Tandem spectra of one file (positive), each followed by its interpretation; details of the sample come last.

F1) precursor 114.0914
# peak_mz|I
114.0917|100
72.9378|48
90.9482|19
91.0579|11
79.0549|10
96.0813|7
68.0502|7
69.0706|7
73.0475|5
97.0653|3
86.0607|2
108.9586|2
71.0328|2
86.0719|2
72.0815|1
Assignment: C6H12NO+; most likely C6H11NO as [M+H]+. No structure assigned. It comes off at 52 s.

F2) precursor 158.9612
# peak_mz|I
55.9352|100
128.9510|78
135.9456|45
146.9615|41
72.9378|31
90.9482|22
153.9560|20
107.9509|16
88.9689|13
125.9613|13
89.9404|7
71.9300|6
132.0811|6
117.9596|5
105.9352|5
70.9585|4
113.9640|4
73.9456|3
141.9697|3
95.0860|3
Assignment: Reads as inorganic or metal-containing ion. It comes off at 54 s.

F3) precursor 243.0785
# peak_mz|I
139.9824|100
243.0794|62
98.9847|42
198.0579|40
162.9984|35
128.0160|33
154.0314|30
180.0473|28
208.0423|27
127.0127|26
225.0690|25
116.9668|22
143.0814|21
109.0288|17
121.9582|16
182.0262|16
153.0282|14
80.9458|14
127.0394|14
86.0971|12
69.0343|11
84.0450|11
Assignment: Probably not a sample metabolite as such: iron adduct ion, FeC9H19N2O2+. This scan alone may not settle the call. It comes off at 53 s.

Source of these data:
Sample origin: Mus musculus
Acquired on: Q Exactive Plus
Method: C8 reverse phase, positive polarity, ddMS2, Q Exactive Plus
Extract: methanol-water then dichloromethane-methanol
Latitude and longitude as deposited: 35.19 N, 97.44 W
Treatment: influenza A virus infection
Material: lung tissue
Health: influenza
Study: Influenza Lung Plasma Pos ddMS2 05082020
